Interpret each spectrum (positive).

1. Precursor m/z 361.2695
**S, > 50 %** 86.0601 [C4H8NO+]
**M, 10–50 %** 139.0391 [C7H7O3+]; 149.1326 [C11H17+]; 167.1431 [C11H19O+ (C7H18N2O4 lost)]; 185.1537 [C11H21O2+ (C7H16N2O3 lost)]; 316.2117 [C16H30NO5+ (C2H7N lost)]
**W, ≤ 10 %** 59.0607; 60.0810; 69.0700; 81.0700; 87.0634; 95.0855; 97.0649; 104.0708; 109.1013; 111.0805; 121.1015; 205.0856; 223.0965; 231.1588; 298.2013; 317.2148
Annotation: Ion formula probably C18H37N2O5+. Likely class: Carboxylic acids and derivatives. Confidence 0.73. RT = 4.1 min.
Chance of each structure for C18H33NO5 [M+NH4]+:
  O=C(O)CCCCCCCCCCCCC(=O)NCCCC(=O)O (in silico) 0.11
  not listed 0.89

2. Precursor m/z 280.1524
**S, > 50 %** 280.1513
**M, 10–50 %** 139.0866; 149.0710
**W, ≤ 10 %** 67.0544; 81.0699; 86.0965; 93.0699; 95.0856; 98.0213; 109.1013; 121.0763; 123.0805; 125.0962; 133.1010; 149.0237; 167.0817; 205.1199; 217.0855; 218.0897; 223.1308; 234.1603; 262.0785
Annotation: Ion formula probably C13H23NNaO4+. Another ion of the same compound would help confirm this. RT = 3.5 min

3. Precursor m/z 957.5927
**S, > 50 %** 283.1694 [C19H23O2+]; 319.1902 [C19H27O4+]; 479.2999 [C27H43O7+]
**M, 10–50 %** 223.1483 [C17H19+]; 265.1584 [C19H21O+]; 301.1796 [C19H25O3+]; 461.2899 [C27H41O6+]; 477.1522; 478.1548; 479.1568 [C23H27O11+]
**W, ≤ 10 %** 85.0649 [C5H9O+]; 113.0597 [C6H9O2+]; 133.1011 [C10H13+]; 143.1066 [C8H15O2+]; 210.1401; 284.1726; 403.2483 [C24H35O5+]; 443.2822; 459.1231 [C30H19O5+]; 462.2906; 480.3052; 503.2921
Annotation: Ion formula probably C54H85O14+. Another ion of the same compound would help confirm this. Confidence 0.75. RT = 4.1 min

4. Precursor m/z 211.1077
**S, > 50 %** 70.0652 [C4H8N+ (C6H7NO3 lost)]
**M, 10–50 %** 170.0809 [C8H12NO3+ (C2H3N lost)]; 211.1084 [C10H15N2O3+ precursor]
**W, ≤ 10 %** 57.0702; 71.0685; 95.0856; 107.0856; 114.0550 [C5H8NO2+ (C5H7NO lost)]; 133.1013; 135.0806; 147.1169; 151.1118; 169.0860 [C9H13O3+ (CH2N2 lost)]; 175.1118; 179.0817 [C9H11N2O2+ (CH4O lost)]; 193.1223
Annotation: Ion C10H15N2O3+, likely [M+H]+ of C10H14N2O3; structure open. Confidence 0.84. RT = 3.3 min

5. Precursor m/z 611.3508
**S, > 50 %** 324.1471 [C19H20N2O3+•]
**M, 10–50 %** 306.1372; 310.1989 [C15H29NNaO4+]; 324.1790 [C15H27NNaO5+]; 325.1505; 326.1635; 342.1588; 344.1743; 365.1745; 611.3570 [C29H52N2NaO10+ precursor]
**W, ≤ 10 %** 257.1059; 282.1377; 308.1526; 322.1341; 323.1356; 327.1666; 340.1176; 340.1452; 341.1496; 343.1622; 367.1898; 593.3479
Annotation: Ion formula probably C29H52N2NaO10+. Another ion of the same compound would help confirm this. Confidence 0.84. RT = 3.8 min

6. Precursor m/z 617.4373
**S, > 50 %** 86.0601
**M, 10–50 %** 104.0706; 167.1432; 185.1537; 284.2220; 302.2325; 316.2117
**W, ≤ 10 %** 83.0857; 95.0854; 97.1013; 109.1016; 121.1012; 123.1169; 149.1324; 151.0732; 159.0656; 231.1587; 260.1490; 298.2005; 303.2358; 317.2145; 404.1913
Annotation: Small ions: 167.1432 C11H19O+, 149.1324 C11H17+, 104.0706 C4H10NO2+, 86.0601 C4H8NO+. Tentative formulas, best first: C32H61N2O9+ 0.27. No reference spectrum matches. RT = 4.2 min

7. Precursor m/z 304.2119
**S, > 50 %** 113.0598 [C6H9O2+ (C9H21NO3 lost)]; 120.0656 [C4H10NO3+ (C11H20O2 lost)]; 147.0441 [C9H7O2+ (C6H23NO3 lost)]; 165.0659; 274.9987; 286.2014 [C15H28NO4+ (H2O lost)]
**M, 10–50 %** 69.0700 [C5H9+]; 83.0856 [C6H11+]; 84.0444 [C4H6NO+]; 85.0397; 95.0856 [C7H11+]; 102.0551 [C4H8NO2+]; 107.0856 [C8H11+ (C7H19NO5 lost)]; 109.1013 [C8H13+ (C7H17NO5 lost)]; 111.0805 [C7H11O+ (C8H19NO4 lost)]; 137.1326 [C10H17+ (C5H13NO5 lost)]; 138.1359; 149.1325 [C11H17+ (C4H13NO5 lost)]; 167.1432 [C11H19O+ (C4H11NO4 lost)]; 241.0057; 257.9958
**W, ≤ 10 %** 130.0653 [C9H8N+ (C6H22O5 lost)]
Annotation: Ion formula probably C15H30NO5+. Confidence 0.82. RT = 3.5 min.
Chance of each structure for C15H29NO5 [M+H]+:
  4-hydroxy-2-(3-hydroxyundecanoylamino)butanoic acid, CCCCCCCCC(O)CC(=O)NC(CCO)C(=O)O (in silico) 0.05
  CCCCCCCCC(O)CC(=O)NC(C(=O)O)C(C)O (in silico) 0.05
  CC(O)CCCCCCCCC(=O)NC(C(=O)O)C(C)O (in silico) 0.05
  not listed 0.85

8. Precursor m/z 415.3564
**S, > 50 %** 81.0699 [C6H9+]; 95.0855 [C7H11+]; 109.1012 [C8H13+]; 121.1012; 135.1169 [C10H15+]; 149.1325 [C11H17+]; 150.0914
**M, 10–50 %** 93.0699 [C7H9+]; 107.0856 [C8H11+]; 113.0961 [C7H13O+]; 119.0856 [C9H11+]; 123.1168; 127.1118 [C8H15O+]; 133.1012 [C10H13+]; 147.1169 [C11H15+]; 153.1274 [C10H17O+]; 161.1325 [C12H17+]; 163.1481 [C12H19+]; 175.1481 [C13H19+]; 189.1638 [C14H21+]; 203.1795 [C15H23+]; 397.3461 [C28H45O+ (H2O lost)]
Annotation: Ion formula C28H47O2+; adduct and structure open. Confidence 1.00. RT = 4.0 min

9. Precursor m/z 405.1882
**S, > 50 %** 139.0728 [C6H12NaO2+]
**M, 10–50 %** 151.0728 [C7H12NaO2+]; 171.0990 [C7H16NaO3+]; 183.0990 [C8H16NaO3+]; 373.1618 [C19H26NaO6+ (CH4O lost)]
**W, ≤ 10 %** 153.0883; 182.0811; 217.0863; 224.0918; 235.0965 [C13H15O4+ (C7H15NaO3 lost)]; 405.1934 [C20H30NaO7+ precursor]
Annotation: Ion formula probably C20H30NaO7+. Another ion of the same compound would help confirm this. Confidence 0.55. RT = 3.2 min

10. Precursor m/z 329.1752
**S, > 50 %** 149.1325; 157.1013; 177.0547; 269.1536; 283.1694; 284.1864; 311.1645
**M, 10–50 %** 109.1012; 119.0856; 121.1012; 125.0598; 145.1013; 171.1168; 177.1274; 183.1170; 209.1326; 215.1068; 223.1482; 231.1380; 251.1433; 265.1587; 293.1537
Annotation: Mass differences fit H2O to 311.1645, 2 H2O to 293.1537, CH2O2 to 283.1694, C2H4O2 to 269.1536. Small ions: 171.1168 C13H15+, 157.1013 C12H13+, 149.1325 C11H17+, 145.1013 C11H13+, 125.0598 C7H9O2+, 119.0856 C9H11+, 109.1012 C8H13+. No confident formula. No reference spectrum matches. RT = 4.1 min

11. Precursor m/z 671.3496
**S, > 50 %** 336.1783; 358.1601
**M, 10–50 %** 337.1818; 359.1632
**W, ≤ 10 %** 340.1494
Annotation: Ion formula probably C30H48N8NaO8+. Confidence 0.34. RT = 4.2 min

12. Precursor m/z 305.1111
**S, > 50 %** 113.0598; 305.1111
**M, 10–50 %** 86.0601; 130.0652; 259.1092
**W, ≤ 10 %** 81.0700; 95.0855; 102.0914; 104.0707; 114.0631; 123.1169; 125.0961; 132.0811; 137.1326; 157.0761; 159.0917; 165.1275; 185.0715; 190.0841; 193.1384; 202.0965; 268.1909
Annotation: Small ions: 159.0917 C10H11N2+, 130.0652 C9H8N+, 113.0598 C6H9O2+, 104.0707 C4H10NO2+, 102.0914 C5H12NO+, 95.0855 C7H11+, 86.0601 C4H8NO+, 81.0700 C6H9+. Commonly read as 159.0917 (tryptophan immonium), 130.0652 (indole methylene), though other structures fit. Tentative formulas, best first: C13H18N2NaO5+ 0.12. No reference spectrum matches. RT = 3.1 min

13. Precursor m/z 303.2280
**S, > 50 %** 137.1326 [C10H17+ (C5H14N2O4 lost)]
**M, 10–50 %** 81.0700 [C6H9+]; 95.0856 [C7H11+]; 97.1013 [C7H13+]; 113.0598 [C6H9O2+ (C9H22N2O2 lost)]; 120.0656 [C4H10NO3+ (C11H21NO lost)]; 138.1359; 155.1431 [C10H19O+ (C5H12N2O3 lost)]; 258.1702 [C13H24NO4+ (C2H7N lost)]
**W, ≤ 10 %** 59.0494 [C3H7O+]; 70.0653 [C4H8N+]; 102.0551 [C4H8NO2+]; 109.1013 [C8H13+ (C7H18N2O4 lost)]; 123.1169; 165.1025 [C9H13N2O+ (C6H18O3 lost)]; 165.1273 [C11H17O+ (C4H14N2O3 lost)]; 183.1381 [C11H19O2+ (C4H12N2O2 lost)]; 201.1487 [C11H21O3+ (C4H10N2O lost)]; 263.1254; 284.1858; 285.1891; 286.2013 [C15H28NO4+ (NH3 lost)]
Annotation: Ion formula probably C15H31N2O4+. Confidence 0.59. RT = 3.6 min

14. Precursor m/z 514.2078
**S, > 50 %** 352.1544 [C21H22NO4+ (C6H10O5 lost)]
**M, 10–50 %** 109.0285 [C6H5O2+]; 259.0756 [C18H11O2+]; 292.0969 [C18H14NO3+]; 307.1204 [C19H17NO3+•]; 353.1575; 514.2067 [C27H32NO9+ precursor]
**W, ≤ 10 %** 62.0603 [C2H8NO+]; 69.0336 [C4H5O+]; 81.0335 [C5H5O+]; 85.0285 [C4H5O2+]; 97.0285; 127.0391 [C6H7O3+]; 137.0597; 243.0492 [C10H11O7+]; 272.1043; 285.0884; 291.1018; 308.1240; 318.1124; 328.1058; 496.1981
Annotation: Ion formula probably C27H32NO9+. Confidence 0.58. RT = 3.4 min

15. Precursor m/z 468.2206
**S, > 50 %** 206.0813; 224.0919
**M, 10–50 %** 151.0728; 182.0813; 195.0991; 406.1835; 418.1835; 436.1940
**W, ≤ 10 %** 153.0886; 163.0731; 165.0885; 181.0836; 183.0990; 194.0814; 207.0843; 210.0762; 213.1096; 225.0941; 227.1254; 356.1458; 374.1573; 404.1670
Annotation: Mass differences fit CH4O to 436.1940. Tentative formulas, best first: C21H35NNaO9+ 0.20. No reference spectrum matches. RT = 3.5 min

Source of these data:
Species: Alternaria
Instrument: Q Exactive
Run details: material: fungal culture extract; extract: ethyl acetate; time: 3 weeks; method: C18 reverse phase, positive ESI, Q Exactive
Study: Chemical and Genetic Fungal Diversity
